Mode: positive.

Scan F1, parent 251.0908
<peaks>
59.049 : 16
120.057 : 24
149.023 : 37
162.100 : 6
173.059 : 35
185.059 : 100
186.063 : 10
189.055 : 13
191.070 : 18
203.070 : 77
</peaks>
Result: Mass differences fit C2H4O2 to 191.070. Peaks explained: 203.070 C12H11O3+, 185.059 C12H9O2+, 149.023 C8H5O3+. Tentatively Samin, OC1OCC2C(c3ccc4c(c3)OCO4)OCC12 (C13H14O5, [M+H]+). Elutes at 568 s.
Ranked candidates for C13H14O5 [M+H]+: 0.64 Samin, OC1OCC2C(c3ccc4c(c3)OCO4)OCC12; 0.08 OCC1C2OC(c3cc4c(cc32)OCO4)C1CO; 0.04 3-[2-(1,3-benzodioxol-5-yl)oxetan-2-yl]propanoic acid, O=C(O)CCC1(c2ccc3c(c2)OCO3)CCO1; 0.24 other

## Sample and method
The study covers: Bacteria, Fungi
Acquired on: Q Exactive Plus
This injection: method: reverse phase LC-MS/MS, Q Exactive Plus; extract: 50% methanol soak; material: wood shavings extract
Dataset: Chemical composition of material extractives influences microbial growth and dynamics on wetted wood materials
